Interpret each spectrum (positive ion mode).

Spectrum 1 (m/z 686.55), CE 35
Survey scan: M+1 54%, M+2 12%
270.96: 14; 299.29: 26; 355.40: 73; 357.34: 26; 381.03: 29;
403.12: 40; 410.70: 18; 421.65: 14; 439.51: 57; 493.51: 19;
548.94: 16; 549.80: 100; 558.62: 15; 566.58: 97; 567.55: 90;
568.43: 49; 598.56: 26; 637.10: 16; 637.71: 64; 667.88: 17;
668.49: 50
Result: Reads as inorganic or metal-containing ion. Estimated probability 0.65. RT = 87.3 min

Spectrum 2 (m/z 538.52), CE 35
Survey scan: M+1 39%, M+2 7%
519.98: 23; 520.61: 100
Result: Reads as inorganic or metal-containing ion. Estimated probability 0.65. RT = 89.1 min

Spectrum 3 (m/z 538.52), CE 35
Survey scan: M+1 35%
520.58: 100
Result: Reads as inorganic or metal-containing ion. Estimated probability 0.65. RT = 86.9 min

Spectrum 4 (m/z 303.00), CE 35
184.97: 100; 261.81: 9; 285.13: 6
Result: Reads as inorganic or metal-containing ion. Estimated probability 0.65. RT = 16.2 min

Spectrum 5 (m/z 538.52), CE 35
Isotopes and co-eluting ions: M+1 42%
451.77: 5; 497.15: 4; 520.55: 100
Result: Reads as inorganic or metal-containing ion. Estimated probability 0.65. RT = 88.7 min

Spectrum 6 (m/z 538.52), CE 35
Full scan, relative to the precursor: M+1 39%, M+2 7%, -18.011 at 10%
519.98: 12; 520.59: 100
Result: Reads as inorganic or metal-containing ion. Estimated probability 0.65. RT = 88.3 min

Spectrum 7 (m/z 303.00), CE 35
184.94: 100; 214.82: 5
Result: Reads as inorganic or metal-containing ion. Estimated probability 0.65. RT = 16.5 min

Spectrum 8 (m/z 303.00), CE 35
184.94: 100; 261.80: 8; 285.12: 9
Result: Reads as inorganic or metal-containing ion. Estimated probability 0.65. RT = 16.7 min

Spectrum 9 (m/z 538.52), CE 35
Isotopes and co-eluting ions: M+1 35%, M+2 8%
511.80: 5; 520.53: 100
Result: Reads as inorganic or metal-containing ion. Estimated probability 0.65. RT = 87.3 min

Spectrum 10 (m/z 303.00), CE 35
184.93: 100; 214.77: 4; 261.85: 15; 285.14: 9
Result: Reads as inorganic or metal-containing ion. Estimated probability 0.65. RT = 16.1 min

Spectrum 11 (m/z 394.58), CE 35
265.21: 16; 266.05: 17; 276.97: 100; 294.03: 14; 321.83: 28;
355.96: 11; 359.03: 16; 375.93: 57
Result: Reads as inorganic or metal-containing ion. Estimated probability 0.65. RT = 17.1 min

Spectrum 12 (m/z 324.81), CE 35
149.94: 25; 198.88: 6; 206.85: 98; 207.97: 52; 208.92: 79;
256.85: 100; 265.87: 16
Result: Reads as inorganic or metal-containing ion. Estimated probability 0.65. RT = 11.5 min

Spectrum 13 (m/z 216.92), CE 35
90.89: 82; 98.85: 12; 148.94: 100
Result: Reads as inorganic or metal-containing ion. Estimated probability 0.65. RT = 11.6 min

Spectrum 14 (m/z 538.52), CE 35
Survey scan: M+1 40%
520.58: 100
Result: Reads as inorganic or metal-containing ion. Estimated probability 0.65. RT = 87.7 min

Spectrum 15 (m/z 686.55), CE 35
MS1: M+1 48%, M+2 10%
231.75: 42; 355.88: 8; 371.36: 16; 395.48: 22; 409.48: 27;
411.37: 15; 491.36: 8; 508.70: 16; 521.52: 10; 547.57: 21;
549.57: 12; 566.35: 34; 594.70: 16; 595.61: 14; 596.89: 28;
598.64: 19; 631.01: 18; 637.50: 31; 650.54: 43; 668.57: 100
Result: Reads as inorganic or metal-containing ion. Estimated probability 0.65. RT = 87.4 min

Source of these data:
Listed for the study as a whole: food metagenome, blank sample
Instrument: LTQ-FT (Thermo Fisher Scientific)
Sample: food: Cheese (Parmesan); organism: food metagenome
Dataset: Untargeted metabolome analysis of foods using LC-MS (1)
